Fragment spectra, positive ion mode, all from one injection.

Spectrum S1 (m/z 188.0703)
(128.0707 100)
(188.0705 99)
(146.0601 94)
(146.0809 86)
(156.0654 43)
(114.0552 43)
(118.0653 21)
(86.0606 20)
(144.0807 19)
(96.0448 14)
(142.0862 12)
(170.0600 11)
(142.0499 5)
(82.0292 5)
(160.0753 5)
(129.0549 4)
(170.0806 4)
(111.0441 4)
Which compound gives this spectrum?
Ion formula C11H10NO2+; adduct and structure open. RT = 162 s

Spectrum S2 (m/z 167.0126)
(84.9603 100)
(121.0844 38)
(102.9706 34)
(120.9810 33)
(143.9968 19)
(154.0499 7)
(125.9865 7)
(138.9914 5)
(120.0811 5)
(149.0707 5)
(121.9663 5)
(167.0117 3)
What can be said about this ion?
Reads as inorganic or metal-containing ion. A better scan would help confirm this. Estimated probability 0.78. RT = 66 s

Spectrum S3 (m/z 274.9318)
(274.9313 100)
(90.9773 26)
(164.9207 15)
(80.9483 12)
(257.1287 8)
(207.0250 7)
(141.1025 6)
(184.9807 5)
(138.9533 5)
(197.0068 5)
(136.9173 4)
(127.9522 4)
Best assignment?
Reads as inorganic or metal-containing ion. Estimated probability 0.65. RT = 50 s

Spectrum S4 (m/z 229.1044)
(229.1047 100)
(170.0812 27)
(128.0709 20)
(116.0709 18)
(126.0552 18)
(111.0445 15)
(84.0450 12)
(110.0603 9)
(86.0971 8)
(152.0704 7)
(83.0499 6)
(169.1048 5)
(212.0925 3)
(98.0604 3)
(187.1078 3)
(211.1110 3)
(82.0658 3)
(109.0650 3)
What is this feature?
Small ions: 170.0812 C8H12NO3+, 110.0603 C6H8NO+, 98.0604 C5H8NO+. RT = 64 s

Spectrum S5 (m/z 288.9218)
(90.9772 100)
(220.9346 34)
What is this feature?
Reads as inorganic or metal-containing ion. Estimated probability 0.80. RT = 55 s

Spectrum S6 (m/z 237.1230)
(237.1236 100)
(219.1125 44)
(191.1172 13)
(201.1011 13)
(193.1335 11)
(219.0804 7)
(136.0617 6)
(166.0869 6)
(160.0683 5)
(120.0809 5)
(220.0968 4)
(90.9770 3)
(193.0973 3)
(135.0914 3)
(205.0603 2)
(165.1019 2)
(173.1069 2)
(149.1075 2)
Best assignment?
Ion C12H17N2O3+, likely [M+H]+ of C12H16N2O3; structure open. Estimated probability 0.79. RT = 141 s.
Peak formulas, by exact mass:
m/z 120.0809 C8H10N+
m/z 135.0914 C8H11N2+
m/z 149.1075 C9H13N2+
m/z 165.1019 C9H13N2O+
m/z 166.0869 C9H12NO2+
m/z 173.1069 C11H13N2+
m/z 191.1172 C11H15N2O+
m/z 193.0973 C10H13N2O2+
m/z 193.1335 C11H17N2O+
m/z 219.1125 C12H15N2O2+
m/z 220.0968 C12H14NO3+
m/z 237.1236 C12H17N2O3+ (precursor)

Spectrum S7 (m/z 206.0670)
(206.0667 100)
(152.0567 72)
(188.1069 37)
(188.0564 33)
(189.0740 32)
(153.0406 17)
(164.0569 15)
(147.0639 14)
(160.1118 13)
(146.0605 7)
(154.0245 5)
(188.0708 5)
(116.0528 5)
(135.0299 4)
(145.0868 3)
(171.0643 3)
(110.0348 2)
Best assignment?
Tentative composition C8H8N5O2+. The call may need more than this one scan. Estimated probability 0.84. RT = 150 s.
Peak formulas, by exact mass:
m/z 135.0299 C5H3N4O+
m/z 152.0567 C5H6N5O+
m/z 153.0406 C5H5N4O2+
m/z 164.0569 C6H6N5O+
m/z 188.0564 C8H6N5O+
m/z 206.0667 C8H8N5O2+ (precursor)
Candidates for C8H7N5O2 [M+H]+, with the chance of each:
N-(6-oxo-1,7-dihydropurin-2-yl)prop-2-enamide, C=CC(=O)Nc1nc2nc[nH]c2c(=O)[nH]1 7%
3-[(6-oxo-1,7-dihydropurin-2-yl)amino]prop-2-enal, O=CC=CNc1nc2nc[nH]c2c(=O)[nH]1 3%
other 90%

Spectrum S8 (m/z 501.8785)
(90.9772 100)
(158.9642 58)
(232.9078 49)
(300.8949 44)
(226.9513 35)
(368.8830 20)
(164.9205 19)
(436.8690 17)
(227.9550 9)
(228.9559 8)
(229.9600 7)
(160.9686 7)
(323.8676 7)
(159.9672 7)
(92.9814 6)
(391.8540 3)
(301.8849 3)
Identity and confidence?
Reads as inorganic or metal-containing ion. Estimated probability 0.80. RT = 43 s

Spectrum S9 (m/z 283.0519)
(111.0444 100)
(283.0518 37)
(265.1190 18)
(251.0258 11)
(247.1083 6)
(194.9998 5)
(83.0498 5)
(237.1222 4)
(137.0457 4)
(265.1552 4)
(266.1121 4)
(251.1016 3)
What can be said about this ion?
Precursor loses CH4O to 251.0258. Ranked ion formulas (unconfirmed): C17H12ClO2+ (score 0.68, explains 40%). Under C17H12ClO2+: assigned ions: 251.0258 C16H8ClO+, 111.0444 C6H7O2+, 83.0498 C5H7O+. RT = 59 s

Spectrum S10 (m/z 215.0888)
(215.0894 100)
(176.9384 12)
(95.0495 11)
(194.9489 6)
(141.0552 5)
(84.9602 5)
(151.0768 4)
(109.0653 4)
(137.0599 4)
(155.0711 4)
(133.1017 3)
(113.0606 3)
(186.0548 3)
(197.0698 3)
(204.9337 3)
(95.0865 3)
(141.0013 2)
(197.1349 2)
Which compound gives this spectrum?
Tentative composition C8H16NaO5+. The call may need more than this one scan. RT = 122 s

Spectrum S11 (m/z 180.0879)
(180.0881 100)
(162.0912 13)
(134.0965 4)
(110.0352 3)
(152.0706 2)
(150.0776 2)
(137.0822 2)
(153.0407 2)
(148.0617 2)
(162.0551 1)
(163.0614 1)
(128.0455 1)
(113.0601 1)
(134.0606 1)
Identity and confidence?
Ion C7H10N5O+, likely [M+H]+ of C7H9N5O; structure open. RT = 58 s

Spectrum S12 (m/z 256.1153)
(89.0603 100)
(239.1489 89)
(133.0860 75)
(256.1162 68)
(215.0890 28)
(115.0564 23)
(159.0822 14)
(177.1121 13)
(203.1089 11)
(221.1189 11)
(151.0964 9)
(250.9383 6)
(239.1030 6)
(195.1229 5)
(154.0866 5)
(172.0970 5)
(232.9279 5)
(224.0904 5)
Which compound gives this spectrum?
Ion C10H19NNaO5+, likely [M+Na]+ of C10H19NO5; structure open. Class: Organooxygen compounds. Another ion of the same compound would help confirm this. Estimated probability 0.90. RT = 65 s.
Peak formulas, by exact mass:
m/z 89.0603 C4H9O2+
m/z 133.0860 C6H13O3+
m/z 151.0964 C6H15O4+
m/z 154.0866 C8H12NO2+
m/z 172.0970 C8H14NO3+
m/z 177.1121 C8H17O4+
m/z 215.0890 C8H16NaO5+
m/z 224.0904 C9H15NNaO4+
m/z 256.1162 C10H19NNaO5+ (precursor)

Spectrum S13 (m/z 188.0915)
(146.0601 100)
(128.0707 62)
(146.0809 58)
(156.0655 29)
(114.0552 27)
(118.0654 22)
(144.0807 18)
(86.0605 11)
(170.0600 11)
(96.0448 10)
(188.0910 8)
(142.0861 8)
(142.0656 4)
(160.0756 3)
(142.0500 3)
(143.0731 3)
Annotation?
Ion formula C8H14NO4+; adduct and structure open. Estimated probability 1.00. RT = 160 s.
Peak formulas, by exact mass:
m/z 86.0605 C4H8NO+
m/z 96.0448 C5H6NO+
m/z 114.0552 C5H8NO2+
m/z 128.0707 C6H10NO2+
m/z 142.0861 C7H12NO2+
m/z 146.0809 C6H12NO3+
m/z 156.0655 C7H10NO3+
m/z 188.0910 C8H14NO4+ (precursor)

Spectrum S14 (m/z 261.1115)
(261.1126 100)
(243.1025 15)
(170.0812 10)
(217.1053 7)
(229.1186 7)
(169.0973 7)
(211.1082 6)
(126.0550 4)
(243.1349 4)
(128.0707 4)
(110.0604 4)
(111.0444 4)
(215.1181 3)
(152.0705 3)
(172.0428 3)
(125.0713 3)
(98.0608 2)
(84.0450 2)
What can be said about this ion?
Precursor loses H2O to 243.1025. Small ions: 169.0973 C8H13N2O2+, 152.0705 C8H10NO2+, 128.0707 C6H10NO2+, 126.0550 C6H8NO2+, 125.0713 C6H9N2O+, 111.0444 C6H7O2+, 110.0604 C6H8NO+, 98.0608 C5H8NO+, 84.0450 C4H6NO+. RT = 63 s

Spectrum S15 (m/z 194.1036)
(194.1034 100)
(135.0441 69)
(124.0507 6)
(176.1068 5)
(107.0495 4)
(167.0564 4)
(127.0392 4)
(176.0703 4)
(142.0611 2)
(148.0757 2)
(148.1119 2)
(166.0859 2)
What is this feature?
Tentative composition C8H12N5O+. The call may need more than this one scan. RT = 58 s

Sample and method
Source given for the study: environmental samples
Instrument: Q Exactive
Setting: surface seawater, pier
Method: acidic mobile phase
Material: seawater dissolved organic matter
Project: 2D-DOM I
Keywords: DOM, Metabolomics, Non-targted Metabolomics
MassIVE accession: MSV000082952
